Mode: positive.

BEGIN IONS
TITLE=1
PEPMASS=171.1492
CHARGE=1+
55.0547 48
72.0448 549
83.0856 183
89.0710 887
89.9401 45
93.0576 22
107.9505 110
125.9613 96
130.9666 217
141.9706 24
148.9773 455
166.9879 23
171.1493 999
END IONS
Tentatively 3-Cyclohexyl-1,1-dimethylurea, CN(C)C(=O)NC1CCCCC1 (C9H18N2O, [M+H]+). Observed at 64 s.
Chance of each structure for C9H18N2O [M+H]+: 3-Cyclohexyl-1,1-dimethylurea, CN(C)C(=O)NC1CCCCC1 (0.59) | not listed (0.41)
Assigned peaks: 55.0547: C4H7+ | 72.0448: C3H6NO+ loss of C6H13N | 83.0856: C6H11+ loss of C3H8N2O | 89.0710: C3H9N2O+ loss of C6H10 | 171.1493: C9H19N2O+ precursor

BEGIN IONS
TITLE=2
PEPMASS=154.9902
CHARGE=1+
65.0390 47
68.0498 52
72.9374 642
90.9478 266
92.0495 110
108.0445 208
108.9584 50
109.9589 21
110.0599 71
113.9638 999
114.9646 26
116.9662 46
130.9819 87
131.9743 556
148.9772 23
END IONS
Likely inorganic or metal-containing ion. Observed at 22 s.

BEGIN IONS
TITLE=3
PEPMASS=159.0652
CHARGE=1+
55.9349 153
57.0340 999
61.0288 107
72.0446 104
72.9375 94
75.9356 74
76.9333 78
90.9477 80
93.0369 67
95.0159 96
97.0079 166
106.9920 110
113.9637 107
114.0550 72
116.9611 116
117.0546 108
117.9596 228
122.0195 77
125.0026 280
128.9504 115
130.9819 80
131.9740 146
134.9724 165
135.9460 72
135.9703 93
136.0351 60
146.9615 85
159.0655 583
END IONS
Ion formula probably C7H11O4+. This spectrum alone may not be enough to confirm it. Observed at 20 s.

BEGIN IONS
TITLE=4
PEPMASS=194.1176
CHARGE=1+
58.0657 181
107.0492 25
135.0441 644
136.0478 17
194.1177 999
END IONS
Tentatively (4-carboxyphenyl)methyl-trimethylazanium, C[N+](C)(C)Cc1ccc(C(=O)O)cc1 (C11H16NO2, [M]+). Observed at 63 s.
Chance of each structure for C11H16NO2 [M]+: (4-carboxyphenyl)methyl-trimethylazanium, C[N+](C)(C)Cc1ccc(C(=O)O)cc1 (0.58) | (3-carboxyphenyl)methyl-trimethylazanium, C[N+](C)(C)Cc1cccc(C(=O)O)c1 (0.06) | not listed (0.36)
Assigned peaks: 58.0657: C3H8N+ | 135.0441: C8H7O2+ loss of C3H9N | 194.1177: C11H16NO2+ precursor

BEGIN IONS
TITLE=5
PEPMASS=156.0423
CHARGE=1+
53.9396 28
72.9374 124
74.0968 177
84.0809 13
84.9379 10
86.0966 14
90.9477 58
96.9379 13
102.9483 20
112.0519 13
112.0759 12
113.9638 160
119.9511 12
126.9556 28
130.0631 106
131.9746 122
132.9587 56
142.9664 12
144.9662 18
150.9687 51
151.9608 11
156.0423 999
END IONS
Unassigned. Observed at 3 s.

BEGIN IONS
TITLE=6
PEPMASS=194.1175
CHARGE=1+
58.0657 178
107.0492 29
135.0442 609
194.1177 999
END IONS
Tentatively (4-carboxyphenyl)methyl-trimethylazanium, C[N+](C)(C)Cc1ccc(C(=O)O)cc1 (C11H16NO2, [M]+). Observed at 33 s.
Chance of each structure for C11H16NO2 [M]+: (4-carboxyphenyl)methyl-trimethylazanium, C[N+](C)(C)Cc1ccc(C(=O)O)cc1 (0.58) | (3-carboxyphenyl)methyl-trimethylazanium, C[N+](C)(C)Cc1cccc(C(=O)O)c1 (0.06) | not listed (0.36)
Assigned peaks: 58.0657: C3H8N+ | 107.0492: C7H7O+ loss of C4H9NO | 135.0442: C8H7O2+ loss of C3H9N | 194.1177: C11H16NO2+ precursor

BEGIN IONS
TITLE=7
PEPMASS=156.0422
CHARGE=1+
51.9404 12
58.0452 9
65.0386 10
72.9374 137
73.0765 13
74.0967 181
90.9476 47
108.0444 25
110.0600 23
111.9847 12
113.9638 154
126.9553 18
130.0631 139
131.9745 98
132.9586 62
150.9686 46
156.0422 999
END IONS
By mass alone: 108.0444 C6H6NO+, 65.0386 C5H5+. Observed at 64 s.

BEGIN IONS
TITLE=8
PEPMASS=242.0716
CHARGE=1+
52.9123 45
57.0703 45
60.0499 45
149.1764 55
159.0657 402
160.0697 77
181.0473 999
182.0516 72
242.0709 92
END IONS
[M+Na]+ of C9H14O6, probably triacetin, CC(=O)OCC(COC(C)=O)OC(C)=O. Class: Glycerolipids. What was isolated is the M+1 isotope of that ion. Observed at 37 s.

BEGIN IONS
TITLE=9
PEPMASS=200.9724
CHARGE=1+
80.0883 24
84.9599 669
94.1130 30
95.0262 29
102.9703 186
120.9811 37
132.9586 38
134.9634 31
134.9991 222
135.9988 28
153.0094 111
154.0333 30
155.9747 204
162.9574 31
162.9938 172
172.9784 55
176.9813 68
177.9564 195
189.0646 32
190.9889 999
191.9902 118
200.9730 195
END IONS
Reads as calcium adduct ion (CaC8H3NO3+). Observed at 14 s.

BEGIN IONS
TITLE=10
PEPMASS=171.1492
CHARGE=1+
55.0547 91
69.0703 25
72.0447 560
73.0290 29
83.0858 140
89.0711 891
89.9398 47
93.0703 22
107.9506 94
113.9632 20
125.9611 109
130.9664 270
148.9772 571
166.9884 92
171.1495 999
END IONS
Tentatively 3-Cyclohexyl-1,1-dimethylurea, CN(C)C(=O)NC1CCCCC1 (C9H18N2O, [M+H]+). Observed at 4 s.
Chance of each structure for C9H18N2O [M+H]+: 3-Cyclohexyl-1,1-dimethylurea, CN(C)C(=O)NC1CCCCC1 (0.59) | not listed (0.41)
Assigned peaks: 55.0547: C4H7+ | 72.0447: C3H6NO+ loss of C6H13N | 83.0858: C6H11+ loss of C3H8N2O | 89.0711: C3H9N2O+ loss of C6H10 | 171.1495: C9H19N2O+ precursor

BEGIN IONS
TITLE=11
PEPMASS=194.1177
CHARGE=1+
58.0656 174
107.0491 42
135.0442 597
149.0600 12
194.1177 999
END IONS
Tentatively (4-carboxyphenyl)methyl-trimethylazanium, C[N+](C)(C)Cc1ccc(C(=O)O)cc1 (C11H16NO2, [M]+). Observed at 3 s.
Chance of each structure for C11H16NO2 [M]+: (4-carboxyphenyl)methyl-trimethylazanium, C[N+](C)(C)Cc1ccc(C(=O)O)cc1 (0.58) | (3-carboxyphenyl)methyl-trimethylazanium, C[N+](C)(C)Cc1cccc(C(=O)O)c1 (0.06) | not listed (0.36)
Assigned peaks: 58.0656: C3H8N+ | 107.0491: C7H7O+ loss of C4H9NO | 135.0442: C8H7O2+ loss of C3H9N | 194.1177: C11H16NO2+ precursor

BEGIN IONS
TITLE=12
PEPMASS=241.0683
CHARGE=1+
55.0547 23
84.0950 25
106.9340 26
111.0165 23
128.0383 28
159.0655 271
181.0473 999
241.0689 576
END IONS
Tentatively triacetin, CC(=O)OCC(COC(C)=O)OC(C)=O (C9H14O6, [M+Na]+). Observed at 2 s.
Chance of each structure for C9H14O6 [M+Na]+: triacetin, CC(=O)OCC(COC(C)=O)OC(C)=O (0.55) | dimethyl 3-acetyloxypentanedioate, COC(=O)CC(CC(=O)OC)OC(C)=O (0.07) | not listed (0.38)
Assigned peaks: 159.0655: C7H11O4+ loss of C2H3NaO2 | 181.0473: C7H10NaO4+ loss of C2H4O2 | 241.0689: C9H14NaO6+ precursor

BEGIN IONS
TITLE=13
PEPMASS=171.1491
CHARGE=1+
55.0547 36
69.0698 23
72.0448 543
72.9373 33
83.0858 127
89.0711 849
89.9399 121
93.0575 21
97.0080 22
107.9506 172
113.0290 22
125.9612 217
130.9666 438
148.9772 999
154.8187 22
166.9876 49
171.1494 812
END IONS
Ion formula probably C9H19N2O+. Observed at 34 s.

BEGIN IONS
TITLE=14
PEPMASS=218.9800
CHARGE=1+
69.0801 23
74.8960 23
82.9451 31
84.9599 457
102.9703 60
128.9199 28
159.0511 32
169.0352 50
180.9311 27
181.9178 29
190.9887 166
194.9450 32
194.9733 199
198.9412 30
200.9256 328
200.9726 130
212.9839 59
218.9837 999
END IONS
Likely inorganic or metal-containing ion. Observed at 14 s.

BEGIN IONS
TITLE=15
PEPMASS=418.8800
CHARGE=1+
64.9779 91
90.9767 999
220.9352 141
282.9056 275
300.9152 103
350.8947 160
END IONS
Likely inorganic or metal-containing ion. Observed at 15 s.

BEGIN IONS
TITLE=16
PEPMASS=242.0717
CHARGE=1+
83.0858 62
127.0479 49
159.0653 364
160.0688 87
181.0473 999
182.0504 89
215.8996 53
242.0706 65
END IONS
Tentatively triacetin, CC(=O)OCC(COC(C)=O)OC(C)=O (C9H14O6, [M+Na]+). What was isolated is the M+1 isotope of that ion. Observed at 5 s.

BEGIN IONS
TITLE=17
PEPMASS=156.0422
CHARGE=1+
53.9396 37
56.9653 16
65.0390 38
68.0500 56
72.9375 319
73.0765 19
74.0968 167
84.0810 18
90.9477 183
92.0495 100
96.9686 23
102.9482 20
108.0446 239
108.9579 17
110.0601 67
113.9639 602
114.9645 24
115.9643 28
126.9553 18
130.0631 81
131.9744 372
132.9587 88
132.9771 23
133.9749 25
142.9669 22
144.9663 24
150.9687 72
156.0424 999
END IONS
By mass alone: 108.0446 C6H6NO+, 92.0495 C6H6N+, 68.0500 C4H6N+, 65.0390 C5H5+. Observed at 34 s.

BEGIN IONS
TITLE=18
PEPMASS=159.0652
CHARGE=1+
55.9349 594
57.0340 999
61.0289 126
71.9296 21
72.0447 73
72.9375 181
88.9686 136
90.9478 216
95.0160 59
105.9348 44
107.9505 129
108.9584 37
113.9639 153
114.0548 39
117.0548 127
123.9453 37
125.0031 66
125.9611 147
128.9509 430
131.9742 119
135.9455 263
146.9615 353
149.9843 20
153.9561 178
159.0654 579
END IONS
Ion formula probably C7H11O4+. Much of the strong signal is not assigned to this ion. Observed at 51 s.

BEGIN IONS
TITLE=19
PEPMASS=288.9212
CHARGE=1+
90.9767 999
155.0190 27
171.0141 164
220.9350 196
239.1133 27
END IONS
Likely inorganic or metal-containing ion. Observed at 14 s.

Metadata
Species: Mus musculus
Mass spectrometer: Q Exactive
Study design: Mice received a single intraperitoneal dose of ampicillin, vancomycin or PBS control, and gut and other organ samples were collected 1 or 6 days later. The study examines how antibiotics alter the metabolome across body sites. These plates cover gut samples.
Extract: methanol-water (1:1)
Method: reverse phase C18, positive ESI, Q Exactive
Run type: standard
Data set: ABX 3D Mouse Plates 1-16
Keywords: 3DMouse
